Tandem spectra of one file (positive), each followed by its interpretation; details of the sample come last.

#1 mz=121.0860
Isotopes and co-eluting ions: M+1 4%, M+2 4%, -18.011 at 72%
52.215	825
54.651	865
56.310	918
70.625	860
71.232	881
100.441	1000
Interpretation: Best ion formula, uncertain: C5H13O3+. A better scan would help confirm this. Much of the strong signal is not assigned to this ion. Retention time: 11.4 min. Collision energy 35.

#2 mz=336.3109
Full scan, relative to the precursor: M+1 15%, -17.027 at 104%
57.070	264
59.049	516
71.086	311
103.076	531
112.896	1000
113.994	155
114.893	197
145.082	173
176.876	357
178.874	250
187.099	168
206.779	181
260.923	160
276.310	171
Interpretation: Best ion formula, uncertain: C18H42NO4+. A better scan would help confirm this. Much of the strong signal is not assigned to this ion. Retention time: 11.3 min. Collision energy 35.

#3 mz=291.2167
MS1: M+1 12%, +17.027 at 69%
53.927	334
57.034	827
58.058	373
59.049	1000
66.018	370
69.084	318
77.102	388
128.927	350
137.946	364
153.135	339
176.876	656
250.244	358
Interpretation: Best ion formula, uncertain: C15H31O5+. Much of the strong signal is not assigned to this ion. Retention time: 11.4 min. Collision energy 35.

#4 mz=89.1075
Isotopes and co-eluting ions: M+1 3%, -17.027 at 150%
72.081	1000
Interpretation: Likely formula C4H12N2 ([M+H]+, ion C4H13N2+). Retention time: 11.3 min. Collision energy 35.
Possible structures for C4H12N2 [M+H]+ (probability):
Putrescine, NCCCCN, p=30%
none of these, p=70%
Peak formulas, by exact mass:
m/z 72.081 C4H10N+ (loss of NH3)

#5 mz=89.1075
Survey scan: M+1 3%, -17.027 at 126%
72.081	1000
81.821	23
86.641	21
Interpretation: Best ion formula, uncertain: C4H13N2+. Retention time: 11.4 min. Collision energy 35.
Possible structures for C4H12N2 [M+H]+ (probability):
Putrescine, NCCCCN, p=14%
1,1-Dimethylethylenediamine, CN(C)CCN, p=4%
N-Ethylethylenediamine, CCNCCN, p=4%
none of these, p=78%
Peak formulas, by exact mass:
m/z 72.081 C4H10N+ (loss of NH3)

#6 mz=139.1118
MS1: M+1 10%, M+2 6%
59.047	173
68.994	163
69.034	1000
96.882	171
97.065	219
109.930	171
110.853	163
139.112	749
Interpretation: [M+H]+ of C9H14O; best candidate, uncertain: Isophorone, CC1=CC(=O)CC(C)(C)C1. Retention time: 11.3 min. Collision energy 35.
Possible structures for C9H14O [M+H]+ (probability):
Isophorone, CC1=CC(=O)CC(C)(C)C1, p=61%
none of these, p=39%
Peak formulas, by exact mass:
m/z 69.034 C4H5O+ (loss of C5H10)
m/z 97.065 C6H9O+ (loss of C3H6)
m/z 139.112 C9H15O+ precursor

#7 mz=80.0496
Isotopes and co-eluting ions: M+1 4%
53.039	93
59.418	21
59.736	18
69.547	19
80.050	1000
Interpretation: Composition C5H6N+; not identified further. A better scan would help confirm this. Retention time: 11.3 min. Collision energy 35.
Peak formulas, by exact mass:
m/z 53.039 C4H5+ (loss of HCN)
m/z 80.050 C5H6N+ precursor

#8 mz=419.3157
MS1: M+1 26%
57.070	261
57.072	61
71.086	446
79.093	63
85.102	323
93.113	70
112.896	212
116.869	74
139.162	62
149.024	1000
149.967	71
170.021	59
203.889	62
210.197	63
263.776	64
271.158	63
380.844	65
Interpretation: Likely formula C26H42O4 ([M+H]+, ion C26H43O4+). A better scan would help confirm this. Retention time: 11.4 min. Collision energy 35.
Possible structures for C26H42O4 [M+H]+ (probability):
Diisononyl phthalate, CC(C)CCCCCCOC(=O)c1ccccc1C(=O)OCCCCCCC(C)C, p=30%
Bis(3,5,5-trimethylhexyl) phthalate, CC(CCOC(=O)c1ccccc1C(=O)OCCC(C)CC(C)(C)C)CC(C)(C)C, p=6%
Dinonyl phthalate, CCCCCCCCCOC(=O)c1ccccc1C(=O)OCCCCCCCCC, p=3%
Octyl decyl phthalate, CCCCCCCCCCOC(=O)c1ccccc1C(=O)OCCCCCCCC, p=3%
none of these, p=58%
Peak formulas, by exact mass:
m/z 57.070 C4H9+
m/z 71.086 C5H11+
m/z 85.102 C6H13+
m/z 149.024 C8H5O3+

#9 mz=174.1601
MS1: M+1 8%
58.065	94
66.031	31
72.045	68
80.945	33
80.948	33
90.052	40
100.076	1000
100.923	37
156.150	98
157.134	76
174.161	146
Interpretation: [M+H]+ of C8H19N3O; best candidate, uncertain: N-[3-(3-aminopropylamino)propyl]acetamide, CC(=O)NCCCNCCCN. Retention time: 11.4 min. Collision energy 35.
Possible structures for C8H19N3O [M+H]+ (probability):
N-[3-(3-aminopropylamino)propyl]acetamide, CC(=O)NCCCNCCCN, p=52%
none of these, p=48%
Peak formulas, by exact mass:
m/z 58.065 C3H8N+
m/z 72.045 C3H6NO+
m/z 100.076 C5H10NO+ (loss of C3H10N2)
m/z 156.150 C8H18N3+ (loss of H2O)
m/z 157.134 C8H17N2O+ (loss of NH3)
m/z 174.161 C8H20N3O+ precursor

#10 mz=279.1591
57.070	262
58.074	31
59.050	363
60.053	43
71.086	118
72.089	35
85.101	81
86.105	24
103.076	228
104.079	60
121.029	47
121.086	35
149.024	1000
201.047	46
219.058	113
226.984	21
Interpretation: Likely formula C16H22O4 ([M+H]+, ion C16H23O4+). The spectrum may be mixed. Retention time: 11.3 min. Collision energy 35.
Possible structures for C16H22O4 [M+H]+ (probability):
Dibutyl phthalate, CCCCOC(=O)c1ccccc1C(=O)OCCCC, p=34%
Octyl hydrogen phthalate, CCCCCCCCOC(=O)c1ccccc1C(=O)O, p=9%
Diisobutyl phthalate, CC(C)COC(=O)c1ccccc1C(=O)OCC(C)C, p=8%
none of these, p=49%
Peak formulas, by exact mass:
m/z 57.070 C4H9+
m/z 59.050 C3H7O+
m/z 71.086 C5H11+
m/z 85.101 C6H13+
m/z 103.076 C5H11O2+
m/z 121.029 C7H5O2+
m/z 149.024 C8H5O3+

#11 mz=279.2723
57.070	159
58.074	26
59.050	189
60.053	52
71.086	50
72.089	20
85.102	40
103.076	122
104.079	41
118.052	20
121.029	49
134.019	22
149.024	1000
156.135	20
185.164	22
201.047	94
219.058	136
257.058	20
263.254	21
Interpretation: Composition C15H36NO3+; not identified further. The selected precursor is its M+1 isotope peak. The spectrum may be mixed. Retention time: 11.3 min. Collision energy 35.

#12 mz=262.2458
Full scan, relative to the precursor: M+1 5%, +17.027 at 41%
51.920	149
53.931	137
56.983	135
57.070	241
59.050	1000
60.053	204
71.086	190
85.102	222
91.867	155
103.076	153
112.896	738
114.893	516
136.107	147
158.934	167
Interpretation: Composition C15H33O3+; not identified further. The selected precursor is its M+1 isotope peak. Retention time: 11.3 min. Collision energy 35.

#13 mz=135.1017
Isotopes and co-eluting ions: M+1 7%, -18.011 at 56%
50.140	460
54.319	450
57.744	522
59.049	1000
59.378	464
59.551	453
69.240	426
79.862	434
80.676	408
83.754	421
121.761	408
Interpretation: Composition C6H15O3+; not identified further. A better scan would help confirm this. Much of the strong signal is not assigned to this ion. Retention time: 11.4 min. Collision energy 35.

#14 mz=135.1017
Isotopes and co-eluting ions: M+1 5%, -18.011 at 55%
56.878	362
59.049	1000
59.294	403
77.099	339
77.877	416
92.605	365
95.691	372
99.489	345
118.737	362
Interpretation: Likely formula C6H14O3 ([M+H]+, ion C6H15O3+). Much of the strong signal is not assigned to this ion. Retention time: 11.3 min. Collision energy 35.

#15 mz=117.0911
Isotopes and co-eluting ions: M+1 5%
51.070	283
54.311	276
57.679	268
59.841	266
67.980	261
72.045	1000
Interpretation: Likely formula C6H12O2 ([M+H]+, ion C6H13O2+). Much of the strong signal is not assigned to this ion. Retention time: 11.4 min. Collision energy 35.

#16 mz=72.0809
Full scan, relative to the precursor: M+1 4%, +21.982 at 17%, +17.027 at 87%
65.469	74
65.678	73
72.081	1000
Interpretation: Best ion formula, uncertain: C4H10N+. Another ion of the same compound would help confirm this. Retention time: 11.4 min. Collision energy 35.

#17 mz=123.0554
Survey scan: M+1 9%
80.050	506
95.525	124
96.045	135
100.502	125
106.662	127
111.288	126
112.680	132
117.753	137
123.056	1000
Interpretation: [M+H]+ of C6H6N2O; a weak lead is Nicotinamide, NC(=O)c1cccnc1 or something close to it. Retention time: 11.4 min. Collision energy 35.

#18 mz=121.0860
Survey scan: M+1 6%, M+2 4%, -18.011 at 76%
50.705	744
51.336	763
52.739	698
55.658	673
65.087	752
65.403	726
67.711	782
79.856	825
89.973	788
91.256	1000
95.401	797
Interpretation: Best ion formula, uncertain: C5H13O3+. A better scan would help confirm this. Much of the strong signal is not assigned to this ion. Retention time: 11.3 min. Collision energy 35.

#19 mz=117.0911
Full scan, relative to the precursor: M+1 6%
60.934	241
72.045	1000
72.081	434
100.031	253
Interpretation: Likely formula C6H12O2 ([M+H]+, ion C6H13O2+). Much of the strong signal is not assigned to this ion. Retention time: 11.3 min. Collision energy 35.

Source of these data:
Sample origin: Vibrio cholerae
Acquired on: Thermo Fusion Orbitrap
Strain: N16961 background
Method: hilic pos
Material: bacterial cells
Run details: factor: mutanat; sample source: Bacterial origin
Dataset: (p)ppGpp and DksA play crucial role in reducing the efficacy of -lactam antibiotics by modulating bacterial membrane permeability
